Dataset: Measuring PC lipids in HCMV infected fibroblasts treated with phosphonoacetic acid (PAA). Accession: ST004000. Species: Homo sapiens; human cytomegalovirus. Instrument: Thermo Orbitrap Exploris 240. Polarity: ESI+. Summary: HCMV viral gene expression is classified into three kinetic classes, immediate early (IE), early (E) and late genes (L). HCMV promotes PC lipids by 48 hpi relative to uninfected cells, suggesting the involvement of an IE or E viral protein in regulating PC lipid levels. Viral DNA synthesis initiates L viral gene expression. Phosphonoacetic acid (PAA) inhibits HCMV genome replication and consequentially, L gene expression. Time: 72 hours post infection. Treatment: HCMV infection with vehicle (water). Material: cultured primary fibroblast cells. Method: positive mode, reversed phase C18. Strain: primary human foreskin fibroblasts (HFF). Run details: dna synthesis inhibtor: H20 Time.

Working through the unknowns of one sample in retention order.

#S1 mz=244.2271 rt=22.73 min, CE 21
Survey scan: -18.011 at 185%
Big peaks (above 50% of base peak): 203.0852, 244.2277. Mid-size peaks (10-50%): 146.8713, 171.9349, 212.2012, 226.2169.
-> Best ion formula, uncertain: C14H30NO2+.

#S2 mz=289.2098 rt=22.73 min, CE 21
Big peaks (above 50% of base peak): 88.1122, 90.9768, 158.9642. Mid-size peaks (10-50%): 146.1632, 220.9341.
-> Likely inorganic or metal-containing ion. A better scan would help confirm this. The spectrum may be mixed.

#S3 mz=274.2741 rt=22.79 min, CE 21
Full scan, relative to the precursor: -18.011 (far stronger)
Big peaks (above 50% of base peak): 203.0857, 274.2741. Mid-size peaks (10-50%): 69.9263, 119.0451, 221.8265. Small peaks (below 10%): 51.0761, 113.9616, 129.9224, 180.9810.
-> Best ion formula, uncertain: C16H36NO2+.

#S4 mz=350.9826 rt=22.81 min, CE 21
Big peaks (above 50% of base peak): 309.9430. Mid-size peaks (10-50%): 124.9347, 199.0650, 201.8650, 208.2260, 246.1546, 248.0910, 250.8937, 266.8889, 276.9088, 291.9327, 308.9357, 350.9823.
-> Likely inorganic or metal-containing ion.

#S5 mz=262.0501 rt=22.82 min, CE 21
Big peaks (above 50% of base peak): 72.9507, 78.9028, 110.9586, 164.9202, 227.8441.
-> Likely inorganic or metal-containing ion.

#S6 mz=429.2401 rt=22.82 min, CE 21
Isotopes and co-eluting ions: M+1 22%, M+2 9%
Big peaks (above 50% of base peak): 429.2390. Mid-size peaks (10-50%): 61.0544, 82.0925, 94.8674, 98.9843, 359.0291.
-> Likely siloxane background ion. A better scan would help confirm this.

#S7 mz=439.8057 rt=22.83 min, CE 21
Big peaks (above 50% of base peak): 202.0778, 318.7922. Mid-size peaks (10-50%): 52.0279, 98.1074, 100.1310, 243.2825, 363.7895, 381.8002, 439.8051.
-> Likely inorganic or metal-containing ion.

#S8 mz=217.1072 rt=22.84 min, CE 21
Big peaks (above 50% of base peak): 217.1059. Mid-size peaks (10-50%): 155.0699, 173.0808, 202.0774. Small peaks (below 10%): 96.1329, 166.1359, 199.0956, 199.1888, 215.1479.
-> Losses from the precursor: H2O to 199.0956.
